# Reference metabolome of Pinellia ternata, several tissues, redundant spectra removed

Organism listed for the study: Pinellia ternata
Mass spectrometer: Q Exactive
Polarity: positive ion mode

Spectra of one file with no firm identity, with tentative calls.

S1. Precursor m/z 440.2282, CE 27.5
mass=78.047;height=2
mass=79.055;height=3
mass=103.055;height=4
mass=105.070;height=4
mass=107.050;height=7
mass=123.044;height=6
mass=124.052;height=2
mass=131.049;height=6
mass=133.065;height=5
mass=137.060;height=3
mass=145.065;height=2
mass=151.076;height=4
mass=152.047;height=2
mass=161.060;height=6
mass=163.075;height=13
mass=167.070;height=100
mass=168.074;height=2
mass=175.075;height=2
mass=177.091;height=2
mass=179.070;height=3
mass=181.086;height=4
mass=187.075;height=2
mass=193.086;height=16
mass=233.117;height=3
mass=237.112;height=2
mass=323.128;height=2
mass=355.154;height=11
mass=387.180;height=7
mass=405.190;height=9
[M+NH4]+ of C22H30O8; best candidate, uncertain: 5,5'-Dimethoxysecoisolariciresinol, COc1cc(CC(CO)C(CO)Cc2cc(OC)c(O)c(OC)c2)cc(OC)c1O.
Fragment ions: 105.070: C8H9+ | 107.050: C7H7O+ | 123.044: C7H7O2+ | 131.049: C9H7O+ | 133.065: C9H9O+ | 161.060: C10H9O2+ | 163.075: C10H11O2+ | 167.070: C9H11O3+ | 193.086: C11H13O3+ | 355.154: C21H23O5+ (CH11NO3 lost) | 387.180: C22H27O6+ (2 H2O + NH3 lost) | 405.190: C22H29O7+ (H2O + NH3 lost)
Chance of each structure for C22H30O8 [M+NH4]+: 5,5'-Dimethoxysecoisolariciresinol, COc1cc(CC(CO)C(CO)Cc2cc(OC)c(O)c(OC)c2)cc(OC)c1O: 53% | something else: 47%

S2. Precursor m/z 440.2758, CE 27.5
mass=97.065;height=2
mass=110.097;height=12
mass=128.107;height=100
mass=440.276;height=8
Candidate ion formulas, none certain: C22H38N3O6+ (score 0.70, explains 78%); C20H43NO7P+ (score 0.09, explains 78%). If right, neutral C22H37N3O6, [M+H]+. Under C22H38N3O6+: fragments: 128.107 C7H14NO+, 110.097 C7H12N+. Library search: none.

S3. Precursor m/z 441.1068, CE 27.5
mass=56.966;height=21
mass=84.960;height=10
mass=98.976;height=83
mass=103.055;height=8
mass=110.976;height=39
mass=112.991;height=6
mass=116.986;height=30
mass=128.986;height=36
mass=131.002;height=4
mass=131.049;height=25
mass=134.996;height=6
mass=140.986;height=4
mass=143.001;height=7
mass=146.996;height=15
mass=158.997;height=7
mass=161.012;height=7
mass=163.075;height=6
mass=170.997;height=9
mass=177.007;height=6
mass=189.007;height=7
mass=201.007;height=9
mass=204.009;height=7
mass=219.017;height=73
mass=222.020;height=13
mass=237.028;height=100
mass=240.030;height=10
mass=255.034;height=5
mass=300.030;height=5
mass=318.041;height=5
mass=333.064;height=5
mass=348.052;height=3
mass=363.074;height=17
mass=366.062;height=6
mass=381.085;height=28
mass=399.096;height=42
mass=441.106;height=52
Reads as calcium adduct ion (CaC18H25O10+).

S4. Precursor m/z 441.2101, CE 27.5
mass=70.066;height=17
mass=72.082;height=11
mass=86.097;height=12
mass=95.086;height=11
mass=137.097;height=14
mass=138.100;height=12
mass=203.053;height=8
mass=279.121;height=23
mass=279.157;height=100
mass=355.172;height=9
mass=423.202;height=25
Neutral losses: C6H10O5 to 279.157. Low-mass fragments fit 137.097 C9H13O+, 95.086 C7H11+. No formula scored well. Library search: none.

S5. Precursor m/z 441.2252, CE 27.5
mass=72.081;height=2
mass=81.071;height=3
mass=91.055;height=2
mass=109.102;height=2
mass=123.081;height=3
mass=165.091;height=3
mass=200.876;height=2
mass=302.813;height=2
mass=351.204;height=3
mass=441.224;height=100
Best ion formula, uncertain: C24H34NaO6+.
Fragment ions: 81.071: C6H9+ | 91.055: C7H7+ | 109.102: C8H13+ | 123.081: C8H11O+ | 165.091: C10H13O2+ | 441.224: precursor
Chance of each structure for C24H34O6 [M+Na]+: CC(C)C1=CC23CCC4C(C)(C(=O)O)CCCC4(C)C2CC1C(C(=O)O)C3C(=O)O: 16% | something else: 84%

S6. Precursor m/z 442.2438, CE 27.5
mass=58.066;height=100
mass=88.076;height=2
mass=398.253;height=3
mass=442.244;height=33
Best ion formula, uncertain: C22H36NO8+.
Fragment ions: 58.066: C3H8N+ | 442.244: precursor

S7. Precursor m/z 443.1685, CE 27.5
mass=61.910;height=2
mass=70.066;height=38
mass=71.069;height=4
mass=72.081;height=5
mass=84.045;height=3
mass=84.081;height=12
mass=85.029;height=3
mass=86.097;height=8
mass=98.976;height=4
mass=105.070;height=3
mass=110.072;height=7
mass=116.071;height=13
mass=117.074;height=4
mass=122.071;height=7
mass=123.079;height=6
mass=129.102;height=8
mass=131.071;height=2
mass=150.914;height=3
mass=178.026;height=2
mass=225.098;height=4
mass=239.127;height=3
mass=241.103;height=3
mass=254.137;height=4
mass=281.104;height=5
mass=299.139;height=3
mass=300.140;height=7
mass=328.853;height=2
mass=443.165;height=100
Low-mass fragments fit 129.102 C6H13N2O+, 122.071 C6H8N3+, 116.071 C5H10NO2+, 110.072 C5H8N3+, 105.070 C8H9+, 86.097 C5H12N+, 85.029 C4H5O2+, 84.081 C5H10N+, 84.045 C4H6NO+, 72.081 C4H10N+. Possible markers: 110.072 (histidine immonium), 86.097 (leucine or isoleucine immonium), 84.081 (lysine or pipecolate immonium). No formula scored well. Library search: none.

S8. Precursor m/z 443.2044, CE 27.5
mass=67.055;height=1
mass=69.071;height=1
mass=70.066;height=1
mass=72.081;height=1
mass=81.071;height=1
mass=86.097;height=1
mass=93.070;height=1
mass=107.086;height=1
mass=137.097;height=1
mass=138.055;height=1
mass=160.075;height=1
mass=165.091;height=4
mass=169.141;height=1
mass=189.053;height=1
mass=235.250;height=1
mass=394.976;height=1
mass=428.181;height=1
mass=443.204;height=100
Low-mass fragments fit 138.055 C7H8NO2+, 137.097 C9H13O+, 107.086 C8H11+, 93.070 C7H9+, 86.097 C5H12N+, 72.081 C4H10N+, 70.066 C4H8N+. Possible markers: 86.097 (leucine or isoleucine immonium). No formula scored well. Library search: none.
